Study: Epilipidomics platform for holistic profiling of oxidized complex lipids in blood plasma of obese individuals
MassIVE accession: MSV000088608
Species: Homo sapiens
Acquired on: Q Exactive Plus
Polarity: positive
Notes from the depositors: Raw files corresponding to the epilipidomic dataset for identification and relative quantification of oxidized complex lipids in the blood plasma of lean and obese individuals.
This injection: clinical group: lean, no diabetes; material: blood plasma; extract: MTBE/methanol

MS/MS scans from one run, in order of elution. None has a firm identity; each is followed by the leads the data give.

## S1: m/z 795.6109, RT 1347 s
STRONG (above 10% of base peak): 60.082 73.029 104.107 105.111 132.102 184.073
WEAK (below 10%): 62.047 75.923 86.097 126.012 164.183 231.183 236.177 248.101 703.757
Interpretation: Low-mass fragments fit 104.107 C5H14NO+, 86.097 C5H12N+. Possible markers: 104.107 (choline). Formula: undetermined. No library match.

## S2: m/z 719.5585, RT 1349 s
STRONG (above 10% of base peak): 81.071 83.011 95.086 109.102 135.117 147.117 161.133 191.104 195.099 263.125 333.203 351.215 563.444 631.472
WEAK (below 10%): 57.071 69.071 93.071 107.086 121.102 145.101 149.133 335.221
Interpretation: Peaks explained: 631.472 C40H64NaO4+, 195.099 C9H16NaO3+, 191.104 C10H16NaO2+, 147.117 C11H15+, 95.086 C7H11+, 83.011 C2H4NaO2+. Best ion formula, uncertain: C45H76NaO5+. (p = 0.55)

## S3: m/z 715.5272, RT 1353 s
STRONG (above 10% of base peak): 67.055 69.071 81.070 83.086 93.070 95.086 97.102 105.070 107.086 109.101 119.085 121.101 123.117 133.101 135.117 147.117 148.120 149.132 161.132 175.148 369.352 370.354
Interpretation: Low-mass fragments fit 109.101 C8H13+, 95.086 C7H11+, 93.070 C7H9+, 83.086 C6H11+, 81.070 C6H9+. Formula: undetermined. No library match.

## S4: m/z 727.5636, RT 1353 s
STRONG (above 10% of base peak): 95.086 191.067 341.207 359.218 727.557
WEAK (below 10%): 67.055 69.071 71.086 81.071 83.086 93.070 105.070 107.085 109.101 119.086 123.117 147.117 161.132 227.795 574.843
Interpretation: Low-mass fragments fit 109.101 C8H13+, 95.086 C7H11+, 81.071 C6H9+, 67.055 C5H7+. Formula: undetermined. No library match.

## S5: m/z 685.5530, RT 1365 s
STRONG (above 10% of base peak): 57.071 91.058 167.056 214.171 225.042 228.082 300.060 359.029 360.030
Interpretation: Best ion formula, uncertain: C45H74NaO3+. Another ion of the same compound would help confirm this.

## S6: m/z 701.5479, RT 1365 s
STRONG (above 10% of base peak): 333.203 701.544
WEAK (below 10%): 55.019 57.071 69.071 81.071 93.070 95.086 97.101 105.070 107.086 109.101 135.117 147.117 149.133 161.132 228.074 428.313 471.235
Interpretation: Peaks explained: 109.101 C8H13+, 95.086 C7H11+. Best ion formula, uncertain: C45H74NaO4+.

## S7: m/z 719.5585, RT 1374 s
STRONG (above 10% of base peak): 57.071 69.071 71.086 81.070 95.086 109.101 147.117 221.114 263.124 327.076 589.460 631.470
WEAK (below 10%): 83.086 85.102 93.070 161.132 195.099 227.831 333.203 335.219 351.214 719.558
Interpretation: Low-mass fragments fit 109.101 C8H13+, 95.086 C7H11+, 81.070 C6H9+, 71.086 C5H11+, 69.071 C5H9+. Formula: undetermined. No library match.

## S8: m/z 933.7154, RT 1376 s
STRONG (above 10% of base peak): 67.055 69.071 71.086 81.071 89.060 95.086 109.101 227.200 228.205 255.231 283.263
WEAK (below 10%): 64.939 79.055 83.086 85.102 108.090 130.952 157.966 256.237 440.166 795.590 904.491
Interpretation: Best ion formula, uncertain: C57H98NaO8+. This spectrum alone may not be enough to confirm it.

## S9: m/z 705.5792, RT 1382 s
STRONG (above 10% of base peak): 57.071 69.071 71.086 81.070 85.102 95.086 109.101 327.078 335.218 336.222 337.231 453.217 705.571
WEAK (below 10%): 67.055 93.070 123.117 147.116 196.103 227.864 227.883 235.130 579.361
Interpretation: Low-mass fragments fit 109.101 C8H13+, 95.086 C7H11+, 85.102 C6H13+, 81.070 C6H9+, 71.086 C5H11+. Formula: undetermined. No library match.

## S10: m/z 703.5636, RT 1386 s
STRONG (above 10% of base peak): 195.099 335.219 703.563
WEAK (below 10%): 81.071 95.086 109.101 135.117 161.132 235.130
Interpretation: Fragment formulas: 195.099 C9H16NaO3+, 95.086 C7H11+. Best ion formula, uncertain: C45H76NaO4+.

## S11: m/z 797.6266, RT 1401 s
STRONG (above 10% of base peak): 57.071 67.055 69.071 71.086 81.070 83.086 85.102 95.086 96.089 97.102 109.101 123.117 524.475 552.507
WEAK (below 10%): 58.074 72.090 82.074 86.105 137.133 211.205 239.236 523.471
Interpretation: Low-mass fragments fit 109.101 C8H13+, 95.086 C7H11+, 85.102 C6H13+, 81.070 C6H9+, 71.086 C5H11+. Formula: undetermined. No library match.

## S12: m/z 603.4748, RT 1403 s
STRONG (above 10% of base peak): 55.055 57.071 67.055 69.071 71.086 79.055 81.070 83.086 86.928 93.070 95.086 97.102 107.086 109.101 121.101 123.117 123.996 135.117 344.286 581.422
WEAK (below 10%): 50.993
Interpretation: Formula candidates: C34H68O6P+ 0.63. Top candidate: [M+H]+ of C34H67O6P. If C34H68O6P+: fragments: 95.086 C7H11+, 81.070 C6H9+. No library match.

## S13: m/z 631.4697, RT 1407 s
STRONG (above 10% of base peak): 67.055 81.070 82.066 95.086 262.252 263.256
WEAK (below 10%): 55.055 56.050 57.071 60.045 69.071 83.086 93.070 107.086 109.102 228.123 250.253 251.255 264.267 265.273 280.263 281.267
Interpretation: Low-mass fragments fit 95.086 C7H11+, 93.070 C7H9+, 82.066 C5H8N+, 81.070 C6H9+, 67.055 C5H7+. Formula: undetermined. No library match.

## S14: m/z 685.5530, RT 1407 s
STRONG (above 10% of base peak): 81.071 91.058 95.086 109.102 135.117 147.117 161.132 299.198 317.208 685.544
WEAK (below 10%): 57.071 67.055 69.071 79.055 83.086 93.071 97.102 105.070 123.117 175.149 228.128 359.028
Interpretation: Best ion formula, uncertain: C45H74NaO3+.

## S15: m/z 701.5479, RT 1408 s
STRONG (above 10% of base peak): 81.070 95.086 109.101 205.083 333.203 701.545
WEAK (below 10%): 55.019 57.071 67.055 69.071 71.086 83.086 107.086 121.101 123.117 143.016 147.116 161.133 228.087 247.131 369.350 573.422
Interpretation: Peaks explained: 247.131 C13H20NaO3+, 205.083 C10H14NaO3+, 161.133 C12H17+, 109.101 C8H13+, 95.086 C7H11+, 81.070 C6H9+. Best ion formula, uncertain: C45H74NaO4+.

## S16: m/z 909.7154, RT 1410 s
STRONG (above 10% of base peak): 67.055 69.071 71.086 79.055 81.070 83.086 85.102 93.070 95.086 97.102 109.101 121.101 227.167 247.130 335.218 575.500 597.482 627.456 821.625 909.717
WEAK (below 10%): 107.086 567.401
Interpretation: Main product ions: 95.086 C7H11+, 81.070 C6H9+. Best ion formula, uncertain: C55H98NaO8+. (p = 0.80)

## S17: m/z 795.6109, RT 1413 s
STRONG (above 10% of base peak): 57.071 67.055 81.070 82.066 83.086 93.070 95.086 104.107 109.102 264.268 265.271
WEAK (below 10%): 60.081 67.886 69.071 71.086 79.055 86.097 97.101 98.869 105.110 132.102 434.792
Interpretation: Low-mass fragments fit 109.102 C8H13+, 104.107 C5H14NO+, 95.086 C7H11+, 82.066 C5H8N+, 81.070 C6H9+. Possible markers: 104.107 (choline). Formula: undetermined. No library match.

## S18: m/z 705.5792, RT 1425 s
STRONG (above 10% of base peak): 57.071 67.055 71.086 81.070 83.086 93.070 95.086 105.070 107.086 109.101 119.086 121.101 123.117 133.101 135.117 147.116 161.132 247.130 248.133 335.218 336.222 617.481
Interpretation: Low-mass fragments fit 121.101 C9H13+, 109.101 C8H13+, 95.086 C7H11+, 93.070 C7H9+, 81.070 C6H9+. Formula: undetermined. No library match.

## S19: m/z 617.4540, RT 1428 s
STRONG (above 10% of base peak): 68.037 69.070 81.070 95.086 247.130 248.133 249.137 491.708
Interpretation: Low-mass fragments fit 95.086 C7H11+, 81.070 C6H9+, 69.070 C5H9+. Formula: undetermined. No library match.

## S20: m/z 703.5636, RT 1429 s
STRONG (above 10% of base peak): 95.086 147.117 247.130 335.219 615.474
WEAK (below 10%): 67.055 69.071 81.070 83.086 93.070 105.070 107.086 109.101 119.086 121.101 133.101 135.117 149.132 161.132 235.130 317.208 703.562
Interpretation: Best ion formula, uncertain: C45H76NaO4+.

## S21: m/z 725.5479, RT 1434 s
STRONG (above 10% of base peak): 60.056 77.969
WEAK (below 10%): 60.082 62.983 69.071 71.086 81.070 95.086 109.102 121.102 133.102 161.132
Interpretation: Low-mass fragments fit 109.102 C8H13+, 95.086 C7H11+, 81.070 C6H9+. Formula: undetermined. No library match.

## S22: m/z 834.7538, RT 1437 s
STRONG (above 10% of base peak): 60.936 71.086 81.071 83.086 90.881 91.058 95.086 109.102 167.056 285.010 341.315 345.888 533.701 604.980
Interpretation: Fragment formulas: 167.056 C5H11O6+, 109.102 C8H13+, 95.086 C7H11+, 83.086 C6H11+, 81.071 C6H9+, 71.086 C5H11+. Best ion formula, uncertain: C52H100NO6+.
